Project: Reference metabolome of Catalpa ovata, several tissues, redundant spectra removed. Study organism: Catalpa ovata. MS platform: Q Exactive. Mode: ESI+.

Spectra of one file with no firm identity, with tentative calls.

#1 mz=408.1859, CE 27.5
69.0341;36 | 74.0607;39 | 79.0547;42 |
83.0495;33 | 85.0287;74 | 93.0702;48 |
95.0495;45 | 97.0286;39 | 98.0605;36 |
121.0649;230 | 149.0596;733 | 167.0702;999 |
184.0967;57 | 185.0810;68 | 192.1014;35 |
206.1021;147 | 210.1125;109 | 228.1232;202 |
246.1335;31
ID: Ion C17H30NO10+, likely [M+H]+ of C17H29NO10; structure open.
Assigned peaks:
  79.0547: C6H7+
  85.0287: C4H5O2+
  93.0702: C7H9+
  95.0495: C6H7O+
  121.0649: C8H9O+
  149.0596: C9H9O2+
  167.0702: C9H11O3+
  184.0967: C9H14NO3+
  185.0810: C9H13O4+
  206.1021: C8H16NO5+
  210.1125: C11H16NO3+
  228.1232: C11H18NO4+

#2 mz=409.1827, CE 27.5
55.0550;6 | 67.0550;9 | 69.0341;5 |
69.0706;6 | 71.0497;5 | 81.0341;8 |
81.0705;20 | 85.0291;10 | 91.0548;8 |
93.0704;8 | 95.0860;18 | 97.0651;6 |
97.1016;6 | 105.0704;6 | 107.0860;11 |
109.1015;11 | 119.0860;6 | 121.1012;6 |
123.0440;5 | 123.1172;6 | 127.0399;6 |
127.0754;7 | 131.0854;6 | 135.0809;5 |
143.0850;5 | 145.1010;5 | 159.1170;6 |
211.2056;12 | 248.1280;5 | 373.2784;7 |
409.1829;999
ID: Ion formula probably C19H30NaO8+. The call may need more than this one scan.
Assigned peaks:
  55.0550: C4H7+
  67.0550: C5H7+
  69.0341: C4H5O+
  69.0706: C5H9+
  71.0497: C4H7O+
  81.0341: C5H5O+
  81.0705: C6H9+
  85.0291: C4H5O2+
  91.0548: C7H7+
  93.0704: C7H9+
  95.0860: C7H11+
  97.0651: C6H9O+
  97.1016: C7H13+
  105.0704: C8H9+
  107.0860: C8H11+
  109.1015: C8H13+
  119.0860: C9H11+
  121.1012: C9H13+
  123.0440: C7H7O2+
  123.1172: C9H15+
  127.0399: C6H7O3+
  127.0754: C7H11O2+
  131.0854: C10H11+
  135.0809: C9H11O+
  143.0850: C11H11+
  145.1010: C11H13+
  159.1170: C12H15+
  211.2056: C14H27O+
  409.1829: precursor

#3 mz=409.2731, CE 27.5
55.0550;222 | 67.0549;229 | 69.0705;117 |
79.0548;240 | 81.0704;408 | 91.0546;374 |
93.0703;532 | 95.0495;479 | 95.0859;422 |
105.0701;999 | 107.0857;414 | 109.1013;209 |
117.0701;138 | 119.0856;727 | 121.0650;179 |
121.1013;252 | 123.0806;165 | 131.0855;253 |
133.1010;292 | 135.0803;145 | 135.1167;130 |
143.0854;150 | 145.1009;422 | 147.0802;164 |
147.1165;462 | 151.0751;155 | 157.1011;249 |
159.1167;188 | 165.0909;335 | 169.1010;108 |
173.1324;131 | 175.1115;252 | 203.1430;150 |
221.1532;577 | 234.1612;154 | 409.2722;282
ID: Ion C27H37O3+, likely [M+H]+ of C27H36O3; structure open.
Assigned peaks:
  55.0550: C4H7+
  67.0549: C5H7+
  69.0705: C5H9+
  79.0548: C6H7+
  81.0704: C6H9+
  91.0546: C7H7+
  93.0703: C7H9+
  95.0495: C6H7O+
  95.0859: C7H11+
  105.0701: C8H9+
  107.0857: C8H11+
  109.1013: C8H13+
  117.0701: C9H9+
  119.0856: C9H11+
  121.0650: C8H9O+
  121.1013: C9H13+
  123.0806: C8H11O+
  131.0855: C10H11+
  133.1010: C10H13+
  135.0803: C9H11O+
  135.1167: C10H15+
  143.0854: C11H11+
  145.1009: C11H13+
  147.0802: C10H11O+
  147.1165: C11H15+
  151.0751: C9H11O2+
  157.1011: C12H13+
  159.1167: C12H15+
  165.0909: C10H13O2+
  169.1010: C13H13+
  173.1324: C13H17+
  175.1115: C12H15O+
  203.1430: C14H19O+
  221.1532: C14H21O2+
  234.1612: C15H22O2+•
  409.2722: precursor
Possible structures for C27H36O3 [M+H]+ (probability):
  Apo-10'-violaxanthal, CC(C=CC=O)=CC=CC=C(C)C=CC=C(C)C=CC12OC1(C)CC(O)CC2(C)C (23%)
  CC(C=CC=O)=CC=CC=C(C)C=CC=C(C)C1C=C2C(C)(C)CC(O)CC2(C)O1 (in silico) (5%)
  CC(=O)CCCC(C)(C)C(=O)C=CC(C)=CC=CC(C)=CC=CC=C(C)C=CC=O (3%)
  not listed (69%)

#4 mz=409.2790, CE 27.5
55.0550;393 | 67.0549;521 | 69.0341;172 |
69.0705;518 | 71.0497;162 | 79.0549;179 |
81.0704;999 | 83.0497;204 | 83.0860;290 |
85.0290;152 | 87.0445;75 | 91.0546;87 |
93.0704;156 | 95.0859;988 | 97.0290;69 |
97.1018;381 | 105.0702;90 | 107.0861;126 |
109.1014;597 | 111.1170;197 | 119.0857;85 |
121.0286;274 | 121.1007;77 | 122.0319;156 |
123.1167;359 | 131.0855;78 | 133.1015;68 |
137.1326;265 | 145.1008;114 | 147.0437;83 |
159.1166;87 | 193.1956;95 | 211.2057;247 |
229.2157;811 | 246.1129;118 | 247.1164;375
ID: Ion C20H41O8+, likely [M+H]+ of C20H40O8; structure open.
Assigned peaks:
  55.0550: C4H7+
  67.0549: C5H7+
  69.0341: C4H5O+
  69.0705: C5H9+
  71.0497: C4H7O+
  79.0549: C6H7+
  81.0704: C6H9+
  83.0497: C5H7O+
  83.0860: C6H11+
  85.0290: C4H5O2+
  87.0445: C4H7O2+
  91.0546: C7H7+
  93.0704: C7H9+
  95.0859: C7H11+
  97.0290: C5H5O2+
  97.1018: C7H13+
  105.0702: C8H9+
  107.0861: C8H11+
  109.1014: C8H13+
  111.1170: C8H15+
  119.0857: C9H11+
  121.0286: C7H5O2+
  121.1007: C9H13+
  123.1167: C9H15+
  131.0855: C10H11+
  133.1015: C10H13+
  137.1326: C10H17+
  145.1008: C11H13+
  147.0437: C9H7O2+
  159.1166: C12H15+
  193.1956: C14H25+
  211.2057: C14H27O+
  229.2157: C14H29O2+

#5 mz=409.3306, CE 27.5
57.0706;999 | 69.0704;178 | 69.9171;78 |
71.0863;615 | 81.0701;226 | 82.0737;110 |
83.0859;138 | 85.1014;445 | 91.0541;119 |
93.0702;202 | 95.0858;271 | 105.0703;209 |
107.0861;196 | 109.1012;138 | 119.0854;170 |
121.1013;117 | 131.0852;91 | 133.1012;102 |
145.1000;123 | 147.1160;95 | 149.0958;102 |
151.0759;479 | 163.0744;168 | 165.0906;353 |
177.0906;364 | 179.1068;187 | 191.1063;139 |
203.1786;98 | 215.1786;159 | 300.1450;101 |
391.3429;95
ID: Ion formula probably C25H45O4+. The call may need more than this one scan.
Assigned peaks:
  57.0706: C4H9+
  69.0704: C5H9+
  71.0863: C5H11+
  81.0701: C6H9+
  83.0859: C6H11+
  85.1014: C6H13+
  91.0541: C7H7+
  93.0702: C7H9+
  95.0858: C7H11+
  105.0703: C8H9+
  107.0861: C8H11+
  109.1012: C8H13+
  119.0854: C9H11+
  121.1013: C9H13+
  131.0852: C10H11+
  133.1012: C10H13+
  147.1160: C11H15+
  149.0958: C10H13O+
  151.0759: C9H11O2+
  165.0906: C10H13O2+
  177.0906: C11H13O2+
  179.1068: C11H15O2+
  191.1063: C12H15O2+
  203.1786: C15H23+
  215.1786: C16H23+

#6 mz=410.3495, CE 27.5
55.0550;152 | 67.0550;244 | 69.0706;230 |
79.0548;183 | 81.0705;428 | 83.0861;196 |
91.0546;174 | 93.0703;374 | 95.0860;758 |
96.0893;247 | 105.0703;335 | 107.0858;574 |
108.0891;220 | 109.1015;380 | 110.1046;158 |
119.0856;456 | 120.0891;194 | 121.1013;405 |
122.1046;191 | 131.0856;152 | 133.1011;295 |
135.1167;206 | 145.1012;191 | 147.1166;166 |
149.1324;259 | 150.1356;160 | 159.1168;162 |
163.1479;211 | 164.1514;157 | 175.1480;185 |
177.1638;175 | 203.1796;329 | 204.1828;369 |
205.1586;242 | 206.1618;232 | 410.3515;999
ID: Small ions: 163.1479 C12H19+, 159.1168 C12H15+, 149.1324 C11H17+, 147.1166 C11H15+, 145.1012 C11H13+, 135.1167 C10H15+, 133.1011 C10H13+, 131.0856 C10H11+, 121.1013 C9H13+, 119.0856 C9H11+, 109.1015 C8H13+, 107.0858 C8H11+, 105.0703 C8H9+, 95.0860 C7H11+, 93.0703 C7H9+, 91.0546 C7H7+, 83.0861 C6H11+. Commonly read as 91.0546 (benzyl or tropylium), though other structures fit. No confident formula. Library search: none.

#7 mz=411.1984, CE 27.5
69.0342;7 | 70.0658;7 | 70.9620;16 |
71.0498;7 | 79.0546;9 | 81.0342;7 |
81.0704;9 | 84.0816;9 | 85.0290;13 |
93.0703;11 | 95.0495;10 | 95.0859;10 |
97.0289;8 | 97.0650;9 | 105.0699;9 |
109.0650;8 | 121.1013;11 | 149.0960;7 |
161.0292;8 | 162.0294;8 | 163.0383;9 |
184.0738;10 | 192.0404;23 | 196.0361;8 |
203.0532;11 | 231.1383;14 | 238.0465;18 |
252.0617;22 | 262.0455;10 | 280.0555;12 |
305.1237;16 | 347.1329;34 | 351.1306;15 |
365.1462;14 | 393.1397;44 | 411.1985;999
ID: Small ions: 162.0294 C7H4N3O2+, 149.0960 C10H13O+, 121.1013 C9H13+, 109.0650 C7H9O+, 105.0699 C8H9+, 97.0650 C6H9O+, 97.0289 C5H5O2+, 95.0859 C7H11+, 95.0495 C6H7O+, 93.0703 C7H9+, 85.0290 C4H5O2+, 81.0704 C6H9+, 79.0546 C6H7+. No confident formula. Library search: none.

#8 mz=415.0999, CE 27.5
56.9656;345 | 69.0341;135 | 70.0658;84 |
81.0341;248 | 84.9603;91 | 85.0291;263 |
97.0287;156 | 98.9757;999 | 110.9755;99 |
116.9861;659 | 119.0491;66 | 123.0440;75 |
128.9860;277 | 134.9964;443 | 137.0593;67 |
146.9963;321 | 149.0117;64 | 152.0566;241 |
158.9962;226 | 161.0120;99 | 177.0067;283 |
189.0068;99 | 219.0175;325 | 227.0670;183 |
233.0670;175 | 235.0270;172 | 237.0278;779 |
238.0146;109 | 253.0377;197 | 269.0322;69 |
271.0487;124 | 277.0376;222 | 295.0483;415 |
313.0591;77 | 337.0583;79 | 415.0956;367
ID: Likely calcium adduct ion: CaC12H25NO12+.
